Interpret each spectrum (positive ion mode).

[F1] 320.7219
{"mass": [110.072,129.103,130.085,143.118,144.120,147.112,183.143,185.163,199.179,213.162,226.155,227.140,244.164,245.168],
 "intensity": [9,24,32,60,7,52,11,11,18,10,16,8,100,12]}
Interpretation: No formula scored well. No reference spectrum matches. Observed at 3.3 min.

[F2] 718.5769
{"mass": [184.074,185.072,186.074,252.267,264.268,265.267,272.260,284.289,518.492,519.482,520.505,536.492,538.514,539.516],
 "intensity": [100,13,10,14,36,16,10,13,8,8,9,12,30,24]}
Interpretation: Neutral losses: C6H12O6 to 538.514. Tentative formulas, best first: C40H81NO7P+ 0.12. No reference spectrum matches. Observed at 12.9 min.

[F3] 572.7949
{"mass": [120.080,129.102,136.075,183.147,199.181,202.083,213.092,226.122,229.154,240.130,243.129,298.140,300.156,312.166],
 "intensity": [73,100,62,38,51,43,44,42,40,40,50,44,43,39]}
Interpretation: No formula scored well. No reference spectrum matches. Observed at 4.3 min.

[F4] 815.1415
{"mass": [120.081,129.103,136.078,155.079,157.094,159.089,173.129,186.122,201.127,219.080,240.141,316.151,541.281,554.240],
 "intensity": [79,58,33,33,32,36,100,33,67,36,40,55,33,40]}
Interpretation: No formula scored well. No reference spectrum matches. Observed at 6.1 min.

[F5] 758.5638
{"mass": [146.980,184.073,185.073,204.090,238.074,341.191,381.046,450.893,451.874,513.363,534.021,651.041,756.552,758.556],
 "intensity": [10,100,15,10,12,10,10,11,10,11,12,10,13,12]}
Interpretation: Likely the lipid PC 34:2 (C42H80NO8P, [M+H]+). (p = 0.89). Observed at 11.9 min.
Assigned peaks: m/z 184.073 C5H15NO4P+; m/z 238.074 C12H15O3P+•; m/z 341.191 C25H25O+

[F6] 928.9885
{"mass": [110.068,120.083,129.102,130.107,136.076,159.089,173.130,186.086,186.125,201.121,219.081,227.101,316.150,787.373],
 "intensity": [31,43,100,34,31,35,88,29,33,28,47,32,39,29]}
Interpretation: Small ions: 136.076 C8H10NO+. Often a marker: 136.076 (tyrosine immonium); isomers are possible. No formula scored well. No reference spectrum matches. Observed at 6.9 min.

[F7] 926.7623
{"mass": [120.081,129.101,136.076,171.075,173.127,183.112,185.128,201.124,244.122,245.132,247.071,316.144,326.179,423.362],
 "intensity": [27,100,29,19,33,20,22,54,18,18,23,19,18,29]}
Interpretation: Small ions: 136.076 C8H10NO+. Often a marker: 136.076 (tyrosine immonium); isomers are possible. No formula scored well. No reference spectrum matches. Observed at 6.9 min.

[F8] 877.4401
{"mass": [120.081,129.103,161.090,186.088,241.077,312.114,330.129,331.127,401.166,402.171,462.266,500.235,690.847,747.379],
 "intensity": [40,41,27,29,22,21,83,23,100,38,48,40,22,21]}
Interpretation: No formula scored well. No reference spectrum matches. Observed at 6.1 min.

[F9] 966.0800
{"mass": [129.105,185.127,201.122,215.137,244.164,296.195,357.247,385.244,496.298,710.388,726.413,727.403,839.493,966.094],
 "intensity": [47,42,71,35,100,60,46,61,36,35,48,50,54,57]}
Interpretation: No formula scored well. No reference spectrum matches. Observed at 5.6 min.

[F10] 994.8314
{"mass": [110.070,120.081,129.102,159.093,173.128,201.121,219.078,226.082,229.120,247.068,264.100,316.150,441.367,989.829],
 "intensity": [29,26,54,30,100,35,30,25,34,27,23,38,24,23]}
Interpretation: No formula scored well. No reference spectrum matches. Observed at 6.9 min.

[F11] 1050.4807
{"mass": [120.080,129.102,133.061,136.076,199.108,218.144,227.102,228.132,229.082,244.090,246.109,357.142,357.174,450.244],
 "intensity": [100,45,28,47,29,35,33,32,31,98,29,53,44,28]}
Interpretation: Small ions: 136.076 C8H10NO+. Often a marker: 136.076 (tyrosine immonium); isomers are possible. No formula scored well. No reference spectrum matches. Observed at 7.0 min.

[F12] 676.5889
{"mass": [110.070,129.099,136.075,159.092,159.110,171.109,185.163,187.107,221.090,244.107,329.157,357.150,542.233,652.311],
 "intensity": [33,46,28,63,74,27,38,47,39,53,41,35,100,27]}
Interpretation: No formula scored well. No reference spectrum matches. Observed at 6.2 min.

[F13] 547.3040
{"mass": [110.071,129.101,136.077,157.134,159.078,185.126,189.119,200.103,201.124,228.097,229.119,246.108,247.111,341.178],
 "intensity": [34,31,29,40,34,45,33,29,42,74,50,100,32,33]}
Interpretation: Small ions: 157.134 C8H17N2O+. No formula scored well. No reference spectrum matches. Observed at 3.2 min.

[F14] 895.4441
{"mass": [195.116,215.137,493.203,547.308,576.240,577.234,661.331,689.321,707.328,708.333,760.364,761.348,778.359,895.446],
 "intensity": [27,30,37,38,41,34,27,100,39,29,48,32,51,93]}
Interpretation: No formula scored well. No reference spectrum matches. Observed at 4.2 min.

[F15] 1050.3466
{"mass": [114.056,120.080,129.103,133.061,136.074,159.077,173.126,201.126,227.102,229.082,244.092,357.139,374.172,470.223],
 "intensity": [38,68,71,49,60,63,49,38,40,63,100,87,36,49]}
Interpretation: No formula scored well. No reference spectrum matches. Observed at 7.0 min.

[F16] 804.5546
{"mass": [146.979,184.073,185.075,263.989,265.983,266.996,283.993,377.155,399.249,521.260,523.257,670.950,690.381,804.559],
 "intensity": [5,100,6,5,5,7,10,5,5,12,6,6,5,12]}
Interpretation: Ion formula probably C46H79NO8P+. (p = 0.60). Observed at 12.7 min.
Assigned peaks: m/z 184.073 C5H15NO4P+; m/z 263.989 C7H7NO8P+; m/z 283.993 C10H7NO7P+; m/z 804.559 C46H79NO8P+ precursor

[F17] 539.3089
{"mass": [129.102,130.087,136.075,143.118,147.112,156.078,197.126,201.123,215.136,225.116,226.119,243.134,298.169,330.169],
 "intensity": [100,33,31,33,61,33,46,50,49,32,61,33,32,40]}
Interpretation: Small ions: 147.112 C6H15N2O2+, 143.118 C7H15N2O+, 130.087 C6H12NO2+. No formula scored well. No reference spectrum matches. Observed at 4.3 min.

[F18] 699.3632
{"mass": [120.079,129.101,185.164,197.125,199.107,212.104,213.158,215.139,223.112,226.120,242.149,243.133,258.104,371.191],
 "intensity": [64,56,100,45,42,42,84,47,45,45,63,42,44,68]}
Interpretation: No formula scored well. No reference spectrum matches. Observed at 4.7 min.

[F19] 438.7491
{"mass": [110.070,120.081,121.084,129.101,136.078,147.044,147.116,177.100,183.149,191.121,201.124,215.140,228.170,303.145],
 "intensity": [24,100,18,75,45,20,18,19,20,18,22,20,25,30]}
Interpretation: Small ions: 147.116 C11H15+. No formula scored well. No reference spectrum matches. Observed at 3.6 min.

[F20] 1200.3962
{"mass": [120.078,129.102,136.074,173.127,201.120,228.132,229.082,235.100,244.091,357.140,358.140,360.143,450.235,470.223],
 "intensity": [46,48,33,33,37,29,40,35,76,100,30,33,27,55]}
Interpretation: No formula scored well. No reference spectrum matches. Observed at 7.1 min.

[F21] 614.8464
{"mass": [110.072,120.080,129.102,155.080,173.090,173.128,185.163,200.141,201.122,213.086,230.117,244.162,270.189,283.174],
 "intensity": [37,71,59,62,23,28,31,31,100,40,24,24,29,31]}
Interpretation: No formula scored well. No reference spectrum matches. Observed at 4.3 min.

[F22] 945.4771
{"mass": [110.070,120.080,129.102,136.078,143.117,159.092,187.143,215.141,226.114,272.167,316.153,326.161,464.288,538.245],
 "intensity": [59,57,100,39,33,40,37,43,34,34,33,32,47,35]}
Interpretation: No formula scored well. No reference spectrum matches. Observed at 6.7 min.

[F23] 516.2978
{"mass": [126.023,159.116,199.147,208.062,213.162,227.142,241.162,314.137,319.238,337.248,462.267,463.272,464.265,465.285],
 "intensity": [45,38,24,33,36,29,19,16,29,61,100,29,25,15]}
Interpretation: [M+H]+ of C26H45NO7S; probably Taurocholic acid, CC(CCC(=O)NCCS(=O)(=O)O)C1CCC2C3C(O)CC4CC(O)CCC4(C)C3CC(O)C12C or a near isomer. (p = 0.74). Observed at 6.7 min.
Chance of each structure for C26H45NO7S [M+H]+: CC(CCC(=O)NCCS(=O)(=O)O)C1CCC2C3(O)CCC4CC(O)CCC4(C)C3CC(O)C12C (0.07); taurohyocholic acid, CC(CCC(=O)NCCS(=O)(=O)O)C1CCC2C3C(O)C(O)C4CC(O)CCC4(C)C3CCC12C (0.06); Taurocholic acid, CC(CCC(=O)NCCS(=O)(=O)O)C1CCC2C3C(O)CC4CC(O)CCC4(C)C3CC(O)C12C (0.04); other (0.83)
Assigned peaks: m/z 126.023 C2H8NO3S+; m/z 159.116 C12H15+; m/z 199.147 C15H19+; m/z 208.062 C7H14NO4S+; m/z 213.162 C16H21+; m/z 227.142 C16H19O+; m/z 241.162 C14H25OS+; m/z 462.267 C26H40NO4S+; m/z 464.265 C22H42NO7S+

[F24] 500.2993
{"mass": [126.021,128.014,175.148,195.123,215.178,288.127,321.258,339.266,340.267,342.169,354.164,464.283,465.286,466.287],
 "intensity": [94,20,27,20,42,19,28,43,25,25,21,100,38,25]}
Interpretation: Ion formula probably C26H46NO6S+. Class: Steroids and steroid derivatives. (p = 0.84). Observed at 7.1 min.
Chance of each structure for C26H45NO6S [M+H]+: Taurodeoxycholic acid, CC(CCC(=O)NCCS(=O)(=O)O)C1CCC2C3CCC4CC(O)CCC4(C)C3CC(O)C12C (0.07); CC(CCC(=O)NCCS(=O)(=O)O)C1CCC2C1C(C)CC1C2C(O)CC2CC(O)CCC21C (0.05); other (0.88)
Assigned peaks: m/z 126.021 C2H8NO3S+; m/z 175.148 C13H19+; m/z 195.123 C8H19O5+; m/z 215.178 C16H23+; m/z 288.127 C13H22NO4S+; m/z 339.266 C24H35O+; m/z 340.267 C20H38NOS+; m/z 464.283 C26H42NO4S+

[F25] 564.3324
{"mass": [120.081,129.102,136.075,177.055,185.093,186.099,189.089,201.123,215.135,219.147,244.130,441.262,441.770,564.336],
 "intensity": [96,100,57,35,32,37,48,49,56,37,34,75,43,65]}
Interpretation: No formula scored well. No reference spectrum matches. Observed at 3.8 min.

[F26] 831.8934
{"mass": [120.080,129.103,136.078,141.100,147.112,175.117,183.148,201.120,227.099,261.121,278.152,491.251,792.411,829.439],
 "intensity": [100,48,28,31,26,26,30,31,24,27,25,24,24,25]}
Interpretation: Small ions: 147.112 C6H15N2O2+. No formula scored well. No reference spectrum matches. Observed at 5.5 min.

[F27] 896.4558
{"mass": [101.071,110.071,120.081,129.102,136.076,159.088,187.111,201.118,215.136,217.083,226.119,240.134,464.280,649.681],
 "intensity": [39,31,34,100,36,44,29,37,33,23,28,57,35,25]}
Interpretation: Small ions: 101.071 C4H9N2O+. No formula scored well. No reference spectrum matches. Observed at 6.7 min.

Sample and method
Sample origin: Mus musculus
Instrument: maXis
Preparation in this study: Aqueous and organic extraction fractions; LC-MS on a Bruker maXis QTOF.
This injection: extract: aqueous
Data set: Mouse dataset
Tags: Mouse
Repository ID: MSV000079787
